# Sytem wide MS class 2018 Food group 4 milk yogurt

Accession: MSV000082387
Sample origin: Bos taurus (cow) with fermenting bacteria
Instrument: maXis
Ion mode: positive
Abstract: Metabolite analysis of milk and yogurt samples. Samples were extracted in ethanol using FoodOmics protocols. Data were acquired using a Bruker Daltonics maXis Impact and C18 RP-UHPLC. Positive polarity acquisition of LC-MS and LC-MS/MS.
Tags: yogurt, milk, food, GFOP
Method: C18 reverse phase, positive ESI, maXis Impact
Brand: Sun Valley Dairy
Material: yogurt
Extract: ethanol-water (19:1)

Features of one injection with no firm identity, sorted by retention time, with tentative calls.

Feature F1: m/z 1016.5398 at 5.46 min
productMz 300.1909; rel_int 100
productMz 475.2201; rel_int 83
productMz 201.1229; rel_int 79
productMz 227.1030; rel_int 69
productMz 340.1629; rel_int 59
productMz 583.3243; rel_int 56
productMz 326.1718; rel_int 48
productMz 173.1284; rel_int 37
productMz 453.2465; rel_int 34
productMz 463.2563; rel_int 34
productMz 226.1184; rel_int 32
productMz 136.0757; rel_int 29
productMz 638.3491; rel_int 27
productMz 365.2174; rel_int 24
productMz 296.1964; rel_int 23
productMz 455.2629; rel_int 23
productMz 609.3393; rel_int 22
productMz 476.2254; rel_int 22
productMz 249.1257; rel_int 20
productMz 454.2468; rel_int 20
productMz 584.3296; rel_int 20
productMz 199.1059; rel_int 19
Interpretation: Low-mass fragments fit 173.1284 C8H17N2O2+, 136.0757 C8H10NO+. Commonly read as 136.0757 (tyrosine immonium), though other structures fit.

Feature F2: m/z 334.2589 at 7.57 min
productMz 145.0854; rel_int 100; ann C7H13O3+
productMz 229.1802; rel_int 82; ann C13H25O3+
productMz 155.1434; rel_int 28; ann C10H19O+
productMz 299.2227; rel_int 28; ann C17H31O4+ (loss of H2O + NH3)
productMz 247.1215; rel_int 23
productMz 173.1524; rel_int 15
productMz 265.1325; rel_int 14
productMz 181.0370; rel_int 13
productMz 163.0265; rel_int 10
productMz 149.0602; rel_int 10; ann C9H9O2+
productMz 145.0149; rel_int 9
productMz 95.0859; rel_int 8; ann C7H11+
productMz 89.0607; rel_int 8
productMz 137.1284; rel_int 8
productMz 230.1825; rel_int 8
productMz 85.1020; rel_int 7; ann C6H13+
productMz 301.1698; rel_int 7
productMz 71.0502; rel_int 7
productMz 81.0703; rel_int 6; ann C6H9+
productMz 149.0121; rel_int 6
productMz 127.0054; rel_int 6
productMz 229.1118; rel_int 6
Interpretation: C17H36NO5+; most likely C17H32O5 as [M+NH4]+. No structure assigned. Estimated probability 0.76.

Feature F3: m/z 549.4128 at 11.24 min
productMz 549.4118; rel_int 100; ann C31H58NaO6+ precursor
productMz 439.3795; rel_int 20; ann C27H51O4+
productMz 271.1925; rel_int 16
productMz 299.2181; rel_int 10; ann C15H32NaO4+
productMz 383.3152; rel_int 9; ann C23H43O4+
productMz 440.3851; rel_int 8
productMz 461.3612; rel_int 7
productMz 305.1387; rel_int 7
productMz 193.0102; rel_int 6
productMz 355.2842; rel_int 6; ann C21H39O4+
productMz 127.1095; rel_int 6
productMz 293.1699; rel_int 5
productMz 405.2956; rel_int 5; ann C23H42NaO4+
productMz 321.2045; rel_int 5; ann C17H30NaO4+
productMz 155.1431; rel_int 5; ann C10H19O+
productMz 327.2516; rel_int 4
productMz 95.0860; rel_int 3; ann C7H11+
productMz 85.1010; rel_int 3; ann C6H13+
productMz 462.3584; rel_int 3
productMz 272.1833; rel_int 3
productMz 109.1016; rel_int 2; ann C8H13+
productMz 239.2380; rel_int 2
Interpretation: Best ion formula, uncertain: C31H58NaO6+.

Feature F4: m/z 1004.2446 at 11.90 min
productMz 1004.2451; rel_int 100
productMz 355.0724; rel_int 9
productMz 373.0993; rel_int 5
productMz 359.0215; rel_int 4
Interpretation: Likely siloxane background ion. Estimated probability 0.95.

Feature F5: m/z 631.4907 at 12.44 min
productMz 631.4896; rel_int 100; ann C37H68NaO6+ precursor
productMz 521.4545; rel_int 15
productMz 327.2511; rel_int 8
productMz 349.2349; rel_int 6; ann C19H34NaO4+
productMz 383.3148; rel_int 6; ann C23H43O4+
productMz 409.3323; rel_int 5; ann C25H45O4+
productMz 375.2590; rel_int 5
productMz 522.4500; rel_int 5
Interpretation: C37H68NaO6+; most likely C37H68O6 as [M+Na]+. No structure assigned. Likely class: Glycerolipids. A better scan would help confirm this. Estimated probability 0.91.
